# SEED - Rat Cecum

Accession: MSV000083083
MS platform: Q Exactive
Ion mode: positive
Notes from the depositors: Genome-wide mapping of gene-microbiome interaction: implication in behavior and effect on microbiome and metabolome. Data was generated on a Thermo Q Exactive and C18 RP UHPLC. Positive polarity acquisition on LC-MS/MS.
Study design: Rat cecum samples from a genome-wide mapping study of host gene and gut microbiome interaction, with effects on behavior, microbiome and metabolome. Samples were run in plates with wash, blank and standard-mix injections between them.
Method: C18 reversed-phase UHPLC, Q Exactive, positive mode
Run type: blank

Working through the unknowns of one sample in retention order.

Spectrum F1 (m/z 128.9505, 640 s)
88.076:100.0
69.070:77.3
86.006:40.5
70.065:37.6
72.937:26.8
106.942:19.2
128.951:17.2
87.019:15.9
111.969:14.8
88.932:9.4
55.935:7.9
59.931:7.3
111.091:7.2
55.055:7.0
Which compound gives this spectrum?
Likely iron adduct ion: FeC2H3NO2+. This scan alone may not settle the call.

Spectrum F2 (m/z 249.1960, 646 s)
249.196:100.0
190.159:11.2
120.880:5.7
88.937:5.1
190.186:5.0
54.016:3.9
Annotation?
C15H25N2O+; most likely C15H24N2O as [M+H]+. No structure assigned.

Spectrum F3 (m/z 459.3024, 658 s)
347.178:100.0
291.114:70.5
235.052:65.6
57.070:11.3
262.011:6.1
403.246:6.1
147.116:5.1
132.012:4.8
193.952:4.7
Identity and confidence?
C28H44O3P+; most likely C28H43O3P as [M+H]+. No structure assigned. Class: Benzene and substituted derivatives.
Possible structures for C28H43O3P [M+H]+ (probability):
bis(2,4-ditert-butylphenyl) hydrogen phosphite, CC(C)(C)c1ccc(OP(O)Oc2ccc(C(C)(C)C)cc2C(C)(C)C)c(C(C)(C)C)c1 (0.30)
bis(3,5-ditert-butylphenyl) hydrogen phosphite, CC(C)(C)c1cc(OP(O)Oc2cc(C(C)(C)C)cc(C(C)(C)C)c2)cc(C(C)(C)C)c1 (0.03)
bis(3,4-ditert-butylphenyl) hydrogen phosphite, CC(C)(C)c1ccc(OP(O)Oc2ccc(C(C)(C)C)c(C(C)(C)C)c2)cc1C(C)(C)C (0.03)
other (0.64)
Peak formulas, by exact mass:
347.178: C20H28O3P+ (C8H16 lost)
291.114: C16H20O3P+ (C12H24 lost)
235.052: C12H12O3P+
147.116: C11H15+
57.070: C4H9+
